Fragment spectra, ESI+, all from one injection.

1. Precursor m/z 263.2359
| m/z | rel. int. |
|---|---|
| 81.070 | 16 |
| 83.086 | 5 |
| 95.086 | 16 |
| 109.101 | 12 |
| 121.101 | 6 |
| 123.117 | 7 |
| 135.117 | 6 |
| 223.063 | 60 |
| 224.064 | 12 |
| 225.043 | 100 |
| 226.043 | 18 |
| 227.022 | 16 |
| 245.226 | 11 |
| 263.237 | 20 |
Composition C18H31O+; not identified further. May be an in-source fragment. Much of the strong signal is not assigned to this ion. Retention 336 s.

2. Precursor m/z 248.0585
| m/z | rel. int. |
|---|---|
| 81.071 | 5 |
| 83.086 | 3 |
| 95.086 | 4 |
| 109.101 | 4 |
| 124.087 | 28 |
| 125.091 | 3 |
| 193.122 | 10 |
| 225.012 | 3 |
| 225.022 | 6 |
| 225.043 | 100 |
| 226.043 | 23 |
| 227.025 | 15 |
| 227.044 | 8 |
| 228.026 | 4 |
Likely siloxane background ion. Retention 338 s.

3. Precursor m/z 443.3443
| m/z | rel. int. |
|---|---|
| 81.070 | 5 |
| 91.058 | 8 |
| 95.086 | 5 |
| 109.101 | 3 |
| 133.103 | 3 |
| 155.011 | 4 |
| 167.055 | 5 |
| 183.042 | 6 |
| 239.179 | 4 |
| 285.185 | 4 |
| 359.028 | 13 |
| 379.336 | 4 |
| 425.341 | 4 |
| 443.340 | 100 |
Small ions: 109.101 C8H13+, 95.086 C7H11+, 81.070 C6H9+. No formula scored well. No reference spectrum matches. Retention 343 s.

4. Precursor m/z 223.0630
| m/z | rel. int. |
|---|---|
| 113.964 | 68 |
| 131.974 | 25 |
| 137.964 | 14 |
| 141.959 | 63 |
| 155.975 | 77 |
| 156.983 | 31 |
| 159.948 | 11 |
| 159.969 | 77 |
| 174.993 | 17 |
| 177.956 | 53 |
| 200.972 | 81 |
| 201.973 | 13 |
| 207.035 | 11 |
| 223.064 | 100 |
Likely inorganic or metal-containing ion. Retention 345 s.

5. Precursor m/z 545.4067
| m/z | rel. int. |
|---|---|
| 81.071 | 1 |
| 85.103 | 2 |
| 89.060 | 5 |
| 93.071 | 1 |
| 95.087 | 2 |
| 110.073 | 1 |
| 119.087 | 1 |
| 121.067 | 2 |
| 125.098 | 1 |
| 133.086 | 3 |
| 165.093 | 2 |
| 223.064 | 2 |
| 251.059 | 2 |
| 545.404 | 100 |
Small ions: 89.060 C4H9O2+. Commonly read as 89.060 (polyethylene glycol unit), though other structures fit. No formula scored well. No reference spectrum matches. Retention 346 s.

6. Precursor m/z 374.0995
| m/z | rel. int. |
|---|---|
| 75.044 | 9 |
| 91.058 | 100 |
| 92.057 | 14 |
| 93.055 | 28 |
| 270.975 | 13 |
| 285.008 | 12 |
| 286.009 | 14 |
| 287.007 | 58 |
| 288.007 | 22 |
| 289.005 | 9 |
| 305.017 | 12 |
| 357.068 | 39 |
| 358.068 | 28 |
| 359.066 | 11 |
Small ions: 93.055 C3H9O3+, 75.044 C3H7O2+. No formula scored well. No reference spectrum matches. Retention 346 s.

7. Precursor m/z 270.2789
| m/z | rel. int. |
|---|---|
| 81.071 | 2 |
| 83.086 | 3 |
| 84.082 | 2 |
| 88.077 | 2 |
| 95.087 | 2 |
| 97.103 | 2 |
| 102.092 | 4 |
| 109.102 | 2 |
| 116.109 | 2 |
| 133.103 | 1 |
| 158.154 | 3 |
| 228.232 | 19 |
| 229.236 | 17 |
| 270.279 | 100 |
Likely formula C17H35NO ([M+H]+, ion C17H36NO+). Retention 346 s.
Structure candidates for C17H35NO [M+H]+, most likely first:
- N-octylnonanamide, CCCCCCCCNC(=O)CCCCCCCC, p=11%
- something else, p=89%
Peak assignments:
- m/z 83.086 C6H11+
- m/z 102.092 C5H12NO+
- m/z 109.102 C8H13+
- m/z 158.154 C9H20NO+
- m/z 228.232 C14H30NO+
- m/z 270.279 precursor

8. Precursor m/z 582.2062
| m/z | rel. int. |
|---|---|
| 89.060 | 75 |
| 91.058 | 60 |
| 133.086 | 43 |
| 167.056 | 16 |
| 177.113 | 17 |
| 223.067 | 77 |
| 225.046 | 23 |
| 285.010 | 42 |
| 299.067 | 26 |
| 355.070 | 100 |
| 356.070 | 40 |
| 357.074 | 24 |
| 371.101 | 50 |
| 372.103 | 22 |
Likely siloxane background ion. Retention 347 s.

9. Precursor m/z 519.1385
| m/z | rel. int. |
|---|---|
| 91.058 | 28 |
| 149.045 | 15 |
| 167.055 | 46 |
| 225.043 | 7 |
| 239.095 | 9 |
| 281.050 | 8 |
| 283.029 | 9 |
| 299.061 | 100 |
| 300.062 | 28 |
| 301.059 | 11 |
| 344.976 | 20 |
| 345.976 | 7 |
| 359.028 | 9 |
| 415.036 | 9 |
Likely siloxane background ion. Retention 347 s.

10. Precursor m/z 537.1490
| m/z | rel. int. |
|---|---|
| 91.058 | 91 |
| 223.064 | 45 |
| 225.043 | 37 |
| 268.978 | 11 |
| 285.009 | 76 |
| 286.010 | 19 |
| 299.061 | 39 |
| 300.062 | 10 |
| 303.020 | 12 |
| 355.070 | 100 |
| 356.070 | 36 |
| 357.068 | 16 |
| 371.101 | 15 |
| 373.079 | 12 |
Likely siloxane background ion. Retention 347 s.

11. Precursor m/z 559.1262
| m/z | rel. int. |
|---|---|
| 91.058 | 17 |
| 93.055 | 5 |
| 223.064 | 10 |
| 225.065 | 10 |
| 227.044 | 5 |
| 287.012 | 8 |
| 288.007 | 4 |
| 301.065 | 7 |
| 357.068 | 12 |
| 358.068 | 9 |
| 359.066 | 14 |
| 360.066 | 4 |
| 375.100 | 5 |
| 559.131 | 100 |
Small ions: 93.055 C3H9O3+. No formula scored well. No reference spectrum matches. Retention 347 s.

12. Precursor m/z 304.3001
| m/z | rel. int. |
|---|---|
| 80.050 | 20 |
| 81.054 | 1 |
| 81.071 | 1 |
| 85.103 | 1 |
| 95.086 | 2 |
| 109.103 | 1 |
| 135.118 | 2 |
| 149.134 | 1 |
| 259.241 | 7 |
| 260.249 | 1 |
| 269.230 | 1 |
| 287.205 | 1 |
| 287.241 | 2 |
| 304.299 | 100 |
Tentatively Cetylpyridinium, CCCCCCCCCCCCCCCC[n+]1ccccc1 or a related isomer (C21H38N, [M]+). Likely class: Pyridines and derivatives. Retention 349 s.
Structure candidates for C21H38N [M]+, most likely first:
- Cetylpyridinium, CCCCCCCCCCCCCCCC[n+]1ccccc1, p=39%
- 1-hexadecan-7-ylpyridin-1-ium, CCCCCCCCCC(CCCCCC)[n+]1ccccc1, p=4%
- 1-hexadecan-3-ylpyridin-1-ium, CCCCCCCCCCCCCC(CC)[n+]1ccccc1, p=4%
- 1-[(4S)-4-methylpentadecyl]pyridin-1-ium, CCCCCCCCCCCC(C)CCC[n+]1ccccc1, p=3%
- something else, p=50%
Peak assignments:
- m/z 80.050 C5H6N+
- m/z 95.086 C7H11+
- m/z 259.241 C19H31+
- m/z 304.299 precursor

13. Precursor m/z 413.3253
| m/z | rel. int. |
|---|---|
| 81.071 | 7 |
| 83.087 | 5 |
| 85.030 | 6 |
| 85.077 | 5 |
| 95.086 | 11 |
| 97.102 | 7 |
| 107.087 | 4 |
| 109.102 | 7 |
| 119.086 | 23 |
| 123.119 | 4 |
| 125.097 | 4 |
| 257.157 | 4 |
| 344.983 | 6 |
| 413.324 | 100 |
Tentative composition C22H46NaO5+. Another ion of the same compound would help confirm this. Retention 349 s.

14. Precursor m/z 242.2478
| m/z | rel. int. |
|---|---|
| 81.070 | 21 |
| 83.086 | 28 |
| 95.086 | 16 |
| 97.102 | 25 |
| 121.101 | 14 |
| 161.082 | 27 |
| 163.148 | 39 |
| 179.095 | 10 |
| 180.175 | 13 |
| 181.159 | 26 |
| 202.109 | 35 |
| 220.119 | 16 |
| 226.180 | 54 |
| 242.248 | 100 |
Tentative composition C15H32NO+. Retention 350 s.

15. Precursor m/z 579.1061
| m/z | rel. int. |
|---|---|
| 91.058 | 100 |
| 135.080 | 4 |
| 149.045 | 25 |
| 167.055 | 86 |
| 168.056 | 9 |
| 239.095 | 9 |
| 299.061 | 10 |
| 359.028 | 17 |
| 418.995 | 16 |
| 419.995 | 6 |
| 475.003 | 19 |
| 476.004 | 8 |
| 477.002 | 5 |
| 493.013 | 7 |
Likely siloxane background ion. Retention 350 s.

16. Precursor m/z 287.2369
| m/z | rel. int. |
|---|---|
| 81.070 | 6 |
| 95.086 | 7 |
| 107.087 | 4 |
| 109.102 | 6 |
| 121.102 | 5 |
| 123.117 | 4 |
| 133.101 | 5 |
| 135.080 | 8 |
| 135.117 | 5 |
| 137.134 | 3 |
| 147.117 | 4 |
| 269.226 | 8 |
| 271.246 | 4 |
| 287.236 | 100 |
Composition C20H31O+; not identified further. Retention 351 s.

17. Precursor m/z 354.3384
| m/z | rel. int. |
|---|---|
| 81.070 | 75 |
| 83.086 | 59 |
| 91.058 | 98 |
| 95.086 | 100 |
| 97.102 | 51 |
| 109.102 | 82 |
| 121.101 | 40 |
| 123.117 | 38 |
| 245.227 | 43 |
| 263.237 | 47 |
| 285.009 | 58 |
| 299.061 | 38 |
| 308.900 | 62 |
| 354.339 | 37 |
Small ions: 123.117 C9H15+, 109.102 C8H13+, 97.102 C7H13+, 95.086 C7H11+, 83.086 C6H11+, 81.070 C6H9+. No formula scored well. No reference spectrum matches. Retention 352 s.

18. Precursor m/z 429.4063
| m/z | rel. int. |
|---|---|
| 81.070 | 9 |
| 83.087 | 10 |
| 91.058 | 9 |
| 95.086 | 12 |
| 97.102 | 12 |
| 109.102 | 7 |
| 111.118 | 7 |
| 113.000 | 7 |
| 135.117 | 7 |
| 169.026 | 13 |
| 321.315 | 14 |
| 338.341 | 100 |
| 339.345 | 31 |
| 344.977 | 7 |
Small ions: 135.117 C10H15+, 109.102 C8H13+, 97.102 C7H13+, 95.086 C7H11+, 81.070 C6H9+. No formula scored well. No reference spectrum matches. Retention 352 s.

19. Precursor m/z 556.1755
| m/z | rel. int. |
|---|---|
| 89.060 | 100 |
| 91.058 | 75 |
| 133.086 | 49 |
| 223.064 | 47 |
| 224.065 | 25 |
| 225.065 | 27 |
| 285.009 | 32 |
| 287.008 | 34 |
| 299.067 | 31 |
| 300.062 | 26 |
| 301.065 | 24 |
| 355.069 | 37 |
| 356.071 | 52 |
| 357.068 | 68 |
Small ions: 133.086 C6H13O3+, 89.060 C4H9O2+. Commonly read as 133.086 (polyethylene glycol unit), 89.060 (polyethylene glycol unit), though other structures fit. No formula scored well. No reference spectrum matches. Retention 353 s.

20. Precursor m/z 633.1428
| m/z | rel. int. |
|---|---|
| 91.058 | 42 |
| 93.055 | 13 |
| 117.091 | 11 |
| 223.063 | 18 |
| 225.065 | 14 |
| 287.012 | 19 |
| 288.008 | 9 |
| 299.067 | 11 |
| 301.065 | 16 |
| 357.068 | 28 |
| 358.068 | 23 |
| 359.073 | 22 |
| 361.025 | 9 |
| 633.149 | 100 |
Small ions: 117.091 C6H13O2+, 93.055 C3H9O3+. No formula scored well. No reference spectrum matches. Retention 356 s.

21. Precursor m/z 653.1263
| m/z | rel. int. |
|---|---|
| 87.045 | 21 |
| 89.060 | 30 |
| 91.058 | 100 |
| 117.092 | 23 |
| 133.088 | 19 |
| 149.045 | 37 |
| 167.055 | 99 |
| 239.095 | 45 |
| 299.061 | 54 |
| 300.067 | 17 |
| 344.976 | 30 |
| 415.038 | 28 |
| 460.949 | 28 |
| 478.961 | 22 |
Likely siloxane background ion. Retention 359 s.

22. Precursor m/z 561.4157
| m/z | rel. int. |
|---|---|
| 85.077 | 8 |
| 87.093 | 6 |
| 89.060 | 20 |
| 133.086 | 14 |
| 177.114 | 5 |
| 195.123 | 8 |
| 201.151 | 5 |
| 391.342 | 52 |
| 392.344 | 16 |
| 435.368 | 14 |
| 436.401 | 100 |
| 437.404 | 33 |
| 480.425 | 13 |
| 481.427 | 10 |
Small ions: 133.086 C6H13O3+, 89.060 C4H9O2+. Commonly read as 89.060 (polyethylene glycol unit), though other structures fit. No formula scored well. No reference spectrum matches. Retention 362 s.

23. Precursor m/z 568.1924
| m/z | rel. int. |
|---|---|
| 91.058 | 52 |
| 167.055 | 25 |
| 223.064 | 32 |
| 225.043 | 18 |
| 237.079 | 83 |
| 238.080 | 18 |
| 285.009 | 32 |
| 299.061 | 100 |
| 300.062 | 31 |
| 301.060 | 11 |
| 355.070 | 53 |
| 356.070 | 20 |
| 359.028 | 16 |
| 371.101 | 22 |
Likely siloxane background ion. Retention 363 s.

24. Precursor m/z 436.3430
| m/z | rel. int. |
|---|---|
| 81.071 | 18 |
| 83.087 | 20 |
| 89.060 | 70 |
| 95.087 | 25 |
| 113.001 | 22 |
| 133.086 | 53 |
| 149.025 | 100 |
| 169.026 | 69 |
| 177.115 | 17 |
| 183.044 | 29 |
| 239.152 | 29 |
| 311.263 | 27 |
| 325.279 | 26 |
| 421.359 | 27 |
Small ions: 133.086 C6H13O3+, 89.060 C4H9O2+. Commonly read as 133.086 (polyethylene glycol unit), 89.060 (polyethylene glycol unit), though other structures fit. No formula scored well. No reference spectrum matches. Retention 365 s.

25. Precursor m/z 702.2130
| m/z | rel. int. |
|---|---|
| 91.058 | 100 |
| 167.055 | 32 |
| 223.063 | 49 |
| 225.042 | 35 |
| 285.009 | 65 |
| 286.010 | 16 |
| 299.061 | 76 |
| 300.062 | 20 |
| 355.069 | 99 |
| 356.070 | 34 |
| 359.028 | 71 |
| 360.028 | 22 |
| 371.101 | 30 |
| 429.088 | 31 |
Likely siloxane background ion. Retention 368 s.

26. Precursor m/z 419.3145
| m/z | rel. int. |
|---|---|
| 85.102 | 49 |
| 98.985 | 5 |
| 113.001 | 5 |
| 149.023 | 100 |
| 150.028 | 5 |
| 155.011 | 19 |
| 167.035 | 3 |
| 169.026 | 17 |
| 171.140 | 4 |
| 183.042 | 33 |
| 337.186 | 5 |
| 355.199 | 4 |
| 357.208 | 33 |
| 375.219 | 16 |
Tentatively Diisononyl phthalate, CC(C)CCCCCCOC(=O)c1ccccc1C(=O)OCCCCCCC(C)C or a related isomer (C26H42O4, [M+H]+). Likely class: Benzene and substituted derivatives. Retention 376 s.
Structure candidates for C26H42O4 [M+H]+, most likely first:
- Diisononyl phthalate, CC(C)CCCCCCOC(=O)c1ccccc1C(=O)OCCCCCCC(C)C, p=54%
- Dinonyl phthalate, CCCCCCCCCOC(=O)c1ccccc1C(=O)OCCCCCCCCC, p=4%
- something else, p=42%
Peak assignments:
- m/z 85.102 C6H13+
- m/z 149.023 C8H5O3+

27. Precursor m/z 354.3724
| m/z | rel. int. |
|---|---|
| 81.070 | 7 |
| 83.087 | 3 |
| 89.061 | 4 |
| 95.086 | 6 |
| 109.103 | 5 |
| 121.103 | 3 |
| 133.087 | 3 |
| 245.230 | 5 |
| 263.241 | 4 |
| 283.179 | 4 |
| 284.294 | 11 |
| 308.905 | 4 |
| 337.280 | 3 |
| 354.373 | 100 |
Tentative composition C23H48NO+. Retention 382 s.

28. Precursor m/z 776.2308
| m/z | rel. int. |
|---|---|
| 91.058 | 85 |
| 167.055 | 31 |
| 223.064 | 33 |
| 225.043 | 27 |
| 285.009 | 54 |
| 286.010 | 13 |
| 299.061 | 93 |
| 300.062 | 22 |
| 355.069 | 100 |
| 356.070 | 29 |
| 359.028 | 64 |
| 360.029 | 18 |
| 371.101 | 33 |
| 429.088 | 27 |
Likely siloxane background ion. Retention 386 s.

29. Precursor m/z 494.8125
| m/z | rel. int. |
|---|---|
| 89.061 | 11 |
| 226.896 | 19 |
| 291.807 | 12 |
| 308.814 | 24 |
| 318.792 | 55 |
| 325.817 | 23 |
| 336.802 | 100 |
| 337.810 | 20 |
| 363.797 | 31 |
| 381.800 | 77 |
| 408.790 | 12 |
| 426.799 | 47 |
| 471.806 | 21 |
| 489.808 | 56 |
Likely inorganic or metal-containing ion. Retention 400 s.

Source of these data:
Source: Homo sapiens
Instrument: Q Exactive
Run details: material: skin swab
Title: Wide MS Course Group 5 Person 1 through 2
